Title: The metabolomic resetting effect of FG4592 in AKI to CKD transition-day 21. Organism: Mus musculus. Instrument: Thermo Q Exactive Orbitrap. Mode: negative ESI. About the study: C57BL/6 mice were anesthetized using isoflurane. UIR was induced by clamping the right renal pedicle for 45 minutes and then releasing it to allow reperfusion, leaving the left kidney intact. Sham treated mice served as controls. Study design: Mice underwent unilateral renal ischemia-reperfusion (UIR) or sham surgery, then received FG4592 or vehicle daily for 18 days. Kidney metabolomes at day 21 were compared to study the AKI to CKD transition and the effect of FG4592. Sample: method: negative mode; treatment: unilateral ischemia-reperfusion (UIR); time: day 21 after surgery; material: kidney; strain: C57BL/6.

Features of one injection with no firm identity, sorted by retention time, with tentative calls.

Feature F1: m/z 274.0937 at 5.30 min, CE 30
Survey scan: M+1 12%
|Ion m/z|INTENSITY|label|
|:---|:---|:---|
|89.023|100|C3H5O3-|
|142.050|6|C6H8NO3-|
|148.949|11||
|158.978|5||
|177.902|16||
|193.970|4||
|202.071|5|C8H12NO5- (loss of C3H4O2)|
|274.094|68||
Interpretation: [M-H]- of C11H17NO7; best candidate, uncertain: CC(O)=NC1C2OCC(O2)C(O)C1OC(C)C(=O)O. This scan alone may not settle the call. Estimated probability 0.57.
Candidates for C11H17NO7 [M-H]-, with the chance of each: CC(O)=NC1C2OCC(O2)C(O)C1OC(C)C(=O)O 0.57; CC(=O)NC1C2COC(O2)C(O)C1OC(C)C(=O)O 0.05; something else 0.38

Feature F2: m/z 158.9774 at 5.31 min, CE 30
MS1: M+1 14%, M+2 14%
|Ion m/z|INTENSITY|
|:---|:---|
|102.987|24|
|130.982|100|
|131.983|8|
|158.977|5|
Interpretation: Probably not a sample metabolite as such: magnesium adduct ion, MgC3H3O6-. Estimated probability 0.86.

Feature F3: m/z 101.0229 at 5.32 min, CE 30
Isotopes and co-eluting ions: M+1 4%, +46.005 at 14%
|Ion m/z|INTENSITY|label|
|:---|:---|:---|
|57.033|100|C3H5O- (loss of CO2)|
|59.012|31|C2H3O2- (loss of C2H2O)|
|71.012|22|C3H3O2- (loss of CH2O)|
|73.028|43|C3H5O2- (loss of CO)|
|101.023|73|C4H5O3- (precursor)|
Interpretation: Ion formula C4H5O3-; adduct and structure open. This scan alone may not settle the call. Estimated probability 0.97.

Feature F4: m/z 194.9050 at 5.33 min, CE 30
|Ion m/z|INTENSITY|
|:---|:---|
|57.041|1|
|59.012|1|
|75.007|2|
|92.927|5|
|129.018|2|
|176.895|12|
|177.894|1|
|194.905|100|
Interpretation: Reads as inorganic or metal-containing ion. Estimated probability 0.80.

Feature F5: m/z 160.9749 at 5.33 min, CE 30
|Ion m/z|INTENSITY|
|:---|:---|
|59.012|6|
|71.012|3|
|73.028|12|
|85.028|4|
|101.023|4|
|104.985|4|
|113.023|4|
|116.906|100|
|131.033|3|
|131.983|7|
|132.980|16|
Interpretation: No annotation. The spectrum may be mixed.

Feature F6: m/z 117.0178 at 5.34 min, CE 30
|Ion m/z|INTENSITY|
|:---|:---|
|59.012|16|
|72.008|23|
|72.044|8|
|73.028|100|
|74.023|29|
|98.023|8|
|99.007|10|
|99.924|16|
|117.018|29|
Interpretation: Mass differences fit CO2 to 73.028. Ranked ion formulas (unconfirmed): C4H5O4-, score 0.81. Top candidate: [M-H]- of C4H6O4. If C4H5O4-: assigned ions: 99.007 C4H3O3-, 73.028 C3H5O2-, 59.012 C2H3O2-. The spectrum may be mixed.

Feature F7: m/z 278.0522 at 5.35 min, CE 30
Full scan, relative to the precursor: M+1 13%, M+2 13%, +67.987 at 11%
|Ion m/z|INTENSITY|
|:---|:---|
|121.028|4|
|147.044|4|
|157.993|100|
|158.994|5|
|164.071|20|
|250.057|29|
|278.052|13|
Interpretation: Mass differences fit CO to 250.057. Ranked ion formulas (unconfirmed): C10H16NO4S2-, score 0.32; C8H13N3O6P-, score 0.14.

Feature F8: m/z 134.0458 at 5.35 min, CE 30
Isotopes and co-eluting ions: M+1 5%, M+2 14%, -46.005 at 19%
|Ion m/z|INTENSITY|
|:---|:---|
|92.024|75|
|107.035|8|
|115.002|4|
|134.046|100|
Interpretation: Mass differences fit HCN to 107.035.

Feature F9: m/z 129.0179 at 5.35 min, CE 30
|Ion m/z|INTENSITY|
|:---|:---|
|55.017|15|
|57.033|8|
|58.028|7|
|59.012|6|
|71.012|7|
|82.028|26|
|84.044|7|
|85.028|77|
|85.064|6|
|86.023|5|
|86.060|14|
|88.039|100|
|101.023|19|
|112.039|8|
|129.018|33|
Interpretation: Ion formula C5H5O4-; adduct and structure open. The spectrum may be mixed.

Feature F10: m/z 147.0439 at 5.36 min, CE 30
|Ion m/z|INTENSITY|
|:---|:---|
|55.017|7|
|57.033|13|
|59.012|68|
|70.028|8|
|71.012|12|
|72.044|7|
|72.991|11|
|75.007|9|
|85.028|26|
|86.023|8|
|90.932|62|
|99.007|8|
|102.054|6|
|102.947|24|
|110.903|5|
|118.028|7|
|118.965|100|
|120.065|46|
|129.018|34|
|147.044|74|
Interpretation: By mass alone: 72.044 C3H6NO-, 70.028 C3H4NO-, 55.017 C3H3O-. The spectrum may be mixed.

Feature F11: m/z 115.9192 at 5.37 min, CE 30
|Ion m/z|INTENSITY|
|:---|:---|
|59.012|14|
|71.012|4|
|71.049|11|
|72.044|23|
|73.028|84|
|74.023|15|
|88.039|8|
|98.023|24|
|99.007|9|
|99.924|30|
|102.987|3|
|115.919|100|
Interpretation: Not annotated. The spectrum may be mixed.

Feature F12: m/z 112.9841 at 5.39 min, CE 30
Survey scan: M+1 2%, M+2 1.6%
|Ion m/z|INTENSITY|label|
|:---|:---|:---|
|68.994|100|CF3- (loss of CO2)|
|69.033|5||
|85.028|8||
|112.984|8|C2F3O2- (precursor)|
Interpretation: Likely Trifluoroacetic acid, O=C(O)C(F)(F)F (C2HF3O2, [M-H]-). Likely class: Carboxylic acids and derivatives. Estimated probability 0.82.
Candidates for C2HF3O2 [M-H]-, with the chance of each: Trifluoroacetic acid, O=C(O)C(F)(F)F 0.82; something else 0.18

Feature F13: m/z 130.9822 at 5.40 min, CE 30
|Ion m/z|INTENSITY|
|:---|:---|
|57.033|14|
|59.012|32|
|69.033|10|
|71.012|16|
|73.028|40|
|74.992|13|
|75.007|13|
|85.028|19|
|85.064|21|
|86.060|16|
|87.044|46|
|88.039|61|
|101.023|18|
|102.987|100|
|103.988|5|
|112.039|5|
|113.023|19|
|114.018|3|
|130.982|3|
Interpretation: Mass differences fit CO to 102.987. The spectrum may be mixed.

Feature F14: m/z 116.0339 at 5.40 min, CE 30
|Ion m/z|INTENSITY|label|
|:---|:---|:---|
|59.012|16|C2H3O2- (loss of C2H3NO)|
|71.048|7||
|72.044|20|C3H6NO- (loss of CO2)|
|73.028|100|C3H5O2- (loss of HNCO)|
|74.023|12|C2H4NO2- (loss of C2H2O)|
|88.039|3||
|98.023|28|C4H4NO2- (loss of H2O)|
|99.007|14|C4H3O3- (loss of NH3)|
|99.924|60||
|116.034|27|C4H6NO3- (precursor)|
Interpretation: Ion formula C4H6NO3-; adduct and structure open. This scan alone may not settle the call. Estimated probability 0.97. The spectrum may be mixed.

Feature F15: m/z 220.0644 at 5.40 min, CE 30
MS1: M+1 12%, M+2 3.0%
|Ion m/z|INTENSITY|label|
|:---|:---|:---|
|52.935|4||
|54.085|5||
|55.075|4||
|62.932|4||
|71.048|6|C4H7O-|
|99.924|56||
|115.919|26||
|116.049|25|C8H6N-|
|128.070|45|C6H10NO2- (loss of C2H4O2S)|
|148.043|6|C5H10NO2S- (loss of C3H4O2)|
|172.060|35|C7H10NO4- (loss of CH4S)|
|220.064|100|C8H14NO4S- (precursor)|
Interpretation: C8H14NO4S-; most likely C8H15NO4S as [M-H]-. No structure assigned. This scan alone may not settle the call. Estimated probability 0.82.
Candidates for C8H15NO4S [M-H]-, with the chance of each: 2-(1-carboxyethylamino)-4-methylsulfanylbutanoic acid, CSCCC(NC(C)C(=O)O)C(=O)O 0.19; N-lactoyl-Methionine, CSCCC(NC(=O)C(C)O)C(=O)O 0.07; something else 0.74
